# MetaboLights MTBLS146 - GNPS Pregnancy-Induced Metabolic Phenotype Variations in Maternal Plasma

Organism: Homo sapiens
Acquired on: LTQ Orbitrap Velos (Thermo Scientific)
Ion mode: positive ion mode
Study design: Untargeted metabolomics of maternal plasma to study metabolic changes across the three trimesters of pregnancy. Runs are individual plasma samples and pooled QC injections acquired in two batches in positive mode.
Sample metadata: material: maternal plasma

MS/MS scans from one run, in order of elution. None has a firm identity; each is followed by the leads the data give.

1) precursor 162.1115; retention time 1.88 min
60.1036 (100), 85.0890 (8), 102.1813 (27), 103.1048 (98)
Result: Tentative composition C7H16NO3+. A better scan would help confirm this. Some main peaks are unassigned, so the spectrum may be mixed.

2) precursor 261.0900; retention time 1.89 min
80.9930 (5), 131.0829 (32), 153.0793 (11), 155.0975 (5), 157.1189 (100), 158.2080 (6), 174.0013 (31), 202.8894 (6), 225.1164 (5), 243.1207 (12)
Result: Composition C8H18N2NaO4S+; not identified further. A better scan would help confirm this.

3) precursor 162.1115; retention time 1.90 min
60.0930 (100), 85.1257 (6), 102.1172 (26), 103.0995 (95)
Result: Tentative composition C7H16NO3+. A better scan would help confirm this. Some main peaks are unassigned, so the spectrum may be mixed.

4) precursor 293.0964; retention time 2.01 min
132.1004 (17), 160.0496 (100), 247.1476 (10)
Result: Composition C10H17N2O8+; not identified further. A better scan would help confirm this. Some main peaks are unassigned, so the spectrum may be mixed.

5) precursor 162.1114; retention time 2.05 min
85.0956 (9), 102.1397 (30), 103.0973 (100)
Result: Tentative composition C7H16NO3+. A better scan would help confirm this. Some main peaks are unassigned, so the spectrum may be mixed.

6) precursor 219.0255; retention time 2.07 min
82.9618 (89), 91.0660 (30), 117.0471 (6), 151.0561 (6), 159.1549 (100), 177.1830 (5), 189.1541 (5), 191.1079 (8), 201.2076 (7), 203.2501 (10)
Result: Reads as inorganic or metal-containing ion. A better scan would help confirm this.

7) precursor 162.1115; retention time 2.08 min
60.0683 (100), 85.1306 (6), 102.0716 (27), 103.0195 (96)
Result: Tentative composition C7H16NO3+. A better scan would help confirm this. Some main peaks are unassigned, so the spectrum may be mixed.

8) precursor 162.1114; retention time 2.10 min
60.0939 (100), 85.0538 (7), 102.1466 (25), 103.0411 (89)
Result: Tentative composition C7H16NO3+. A better scan would help confirm this. Some main peaks are unassigned, so the spectrum may be mixed.

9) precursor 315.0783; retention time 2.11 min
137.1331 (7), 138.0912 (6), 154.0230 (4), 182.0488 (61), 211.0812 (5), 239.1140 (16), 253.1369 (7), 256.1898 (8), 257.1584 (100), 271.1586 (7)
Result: Tentative composition C10H16N2NaO8+. A better scan would help confirm this. Some main peaks are unassigned, so the spectrum may be mixed.

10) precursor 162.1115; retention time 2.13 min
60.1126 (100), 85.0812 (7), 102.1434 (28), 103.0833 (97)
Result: Tentative composition C7H16NO3+. A better scan would help confirm this. Some main peaks are unassigned, so the spectrum may be mixed.

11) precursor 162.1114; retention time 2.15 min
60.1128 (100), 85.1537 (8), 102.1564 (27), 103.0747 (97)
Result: Tentative composition C7H16NO3+. A better scan would help confirm this. Some main peaks are unassigned, so the spectrum may be mixed.

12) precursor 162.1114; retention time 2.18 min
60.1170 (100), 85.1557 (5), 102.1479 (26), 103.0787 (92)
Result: Tentative composition C7H16NO3+. A better scan would help confirm this. Some main peaks are unassigned, so the spectrum may be mixed.

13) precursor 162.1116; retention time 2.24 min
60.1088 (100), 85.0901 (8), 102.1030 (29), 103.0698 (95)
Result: Tentative composition C7H16NO3+. A better scan would help confirm this. Some main peaks are unassigned, so the spectrum may be mixed.

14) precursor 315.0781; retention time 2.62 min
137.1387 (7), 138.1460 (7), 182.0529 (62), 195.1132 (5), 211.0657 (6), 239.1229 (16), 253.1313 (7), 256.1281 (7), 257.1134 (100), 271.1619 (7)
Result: Tentative composition C10H16N2NaO8+. A better scan would help confirm this. Some main peaks are unassigned, so the spectrum may be mixed.

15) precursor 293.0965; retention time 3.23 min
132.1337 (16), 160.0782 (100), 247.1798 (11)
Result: Tentative composition C10H17N2O8+. Another ion of the same compound would help confirm this. Some main peaks are unassigned, so the spectrum may be mixed.

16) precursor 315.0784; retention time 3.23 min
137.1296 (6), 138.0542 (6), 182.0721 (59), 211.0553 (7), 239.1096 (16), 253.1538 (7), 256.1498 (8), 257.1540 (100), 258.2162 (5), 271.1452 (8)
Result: Tentative composition C10H16N2NaO8+. A better scan would help confirm this. Some main peaks are unassigned, so the spectrum may be mixed.

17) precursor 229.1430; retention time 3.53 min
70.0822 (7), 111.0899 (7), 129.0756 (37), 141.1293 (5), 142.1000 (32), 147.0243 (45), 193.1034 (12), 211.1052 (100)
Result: Tentative composition C12H21O4+. A better scan would help confirm this. Some main peaks are unassigned, so the spectrum may be mixed.

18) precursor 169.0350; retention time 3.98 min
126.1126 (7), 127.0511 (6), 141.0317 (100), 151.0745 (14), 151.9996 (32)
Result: Composition C5H5N4O3+; not identified further. A better scan would help confirm this. Some main peaks are unassigned, so the spectrum may be mixed.

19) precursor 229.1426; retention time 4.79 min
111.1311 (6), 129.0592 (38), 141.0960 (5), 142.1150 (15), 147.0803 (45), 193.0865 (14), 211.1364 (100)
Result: Ion C12H21O4+, likely [M+H]+ of C12H20O4; structure open. Some main peaks are unassigned, so the spectrum may be mixed.

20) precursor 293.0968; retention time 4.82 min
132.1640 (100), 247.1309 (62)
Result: Tentative composition C10H17N2O8+. Another ion of the same compound would help confirm this. Some main peaks are unassigned, so the spectrum may be mixed.

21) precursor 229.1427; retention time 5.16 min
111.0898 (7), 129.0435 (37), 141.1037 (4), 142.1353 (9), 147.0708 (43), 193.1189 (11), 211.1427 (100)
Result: Tentative composition C12H21O4+. A better scan would help confirm this. Some main peaks are unassigned, so the spectrum may be mixed.

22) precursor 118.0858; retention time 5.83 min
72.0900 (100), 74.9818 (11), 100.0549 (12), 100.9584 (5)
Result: Tentative composition C5H12NO2+. Some main peaks are unassigned, so the spectrum may be mixed.

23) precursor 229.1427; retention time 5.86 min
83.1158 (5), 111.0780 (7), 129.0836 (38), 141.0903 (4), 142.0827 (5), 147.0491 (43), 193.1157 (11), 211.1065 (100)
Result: Tentative composition C12H21O4+. A better scan would help confirm this. Some main peaks are unassigned, so the spectrum may be mixed.

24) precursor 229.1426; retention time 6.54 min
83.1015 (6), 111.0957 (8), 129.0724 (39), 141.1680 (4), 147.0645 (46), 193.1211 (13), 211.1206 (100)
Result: Tentative composition C12H21O4+. A better scan would help confirm this. Some main peaks are unassigned, so the spectrum may be mixed.

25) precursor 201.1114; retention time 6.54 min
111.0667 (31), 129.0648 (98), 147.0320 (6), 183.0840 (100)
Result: Tentative composition C10H17O4+. A better scan would help confirm this. Some main peaks are unassigned, so the spectrum may be mixed.

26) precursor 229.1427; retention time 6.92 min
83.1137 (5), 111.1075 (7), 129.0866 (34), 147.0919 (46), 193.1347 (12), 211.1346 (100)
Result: Tentative composition C12H21O4+.
Assigned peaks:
- 211.1346: C12H19O3+ (H2O lost)

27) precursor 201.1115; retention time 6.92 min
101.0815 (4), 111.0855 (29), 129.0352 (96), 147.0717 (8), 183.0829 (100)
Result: Tentative composition C10H17O4+. A better scan would help confirm this. Some main peaks are unassigned, so the spectrum may be mixed.

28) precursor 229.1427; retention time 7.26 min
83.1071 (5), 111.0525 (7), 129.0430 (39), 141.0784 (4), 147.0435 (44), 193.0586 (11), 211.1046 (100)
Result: Tentative composition C12H21O4+. A better scan would help confirm this. Some main peaks are unassigned, so the spectrum may be mixed.

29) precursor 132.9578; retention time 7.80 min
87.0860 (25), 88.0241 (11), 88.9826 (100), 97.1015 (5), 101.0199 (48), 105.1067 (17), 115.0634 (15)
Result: Reads as inorganic or metal-containing ion. A better scan would help confirm this.

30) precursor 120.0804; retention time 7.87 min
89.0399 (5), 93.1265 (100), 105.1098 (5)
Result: Tentative composition C8H10N+. A better scan would help confirm this. Some main peaks are unassigned, so the spectrum may be mixed.

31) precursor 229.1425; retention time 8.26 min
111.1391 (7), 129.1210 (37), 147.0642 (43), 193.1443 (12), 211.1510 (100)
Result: Composition C12H21O4+; not identified further. A better scan would help confirm this. Some main peaks are unassigned, so the spectrum may be mixed.

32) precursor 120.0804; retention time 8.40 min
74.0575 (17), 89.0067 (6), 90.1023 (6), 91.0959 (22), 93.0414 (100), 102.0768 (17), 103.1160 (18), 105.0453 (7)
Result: Tentative composition C8H10N+. A better scan would help confirm this. Some main peaks are unassigned, so the spectrum may be mixed.

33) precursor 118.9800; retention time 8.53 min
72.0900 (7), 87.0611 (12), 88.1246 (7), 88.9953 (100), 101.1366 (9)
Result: Reads as inorganic or metal-containing ion. A better scan would help confirm this.

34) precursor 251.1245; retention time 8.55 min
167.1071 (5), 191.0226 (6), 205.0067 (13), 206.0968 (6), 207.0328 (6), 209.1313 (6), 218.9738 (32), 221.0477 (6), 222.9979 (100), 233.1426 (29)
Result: Tentative composition C12H20NaO4+. Another ion of the same compound would help confirm this. Some main peaks are unassigned, so the spectrum may be mixed.
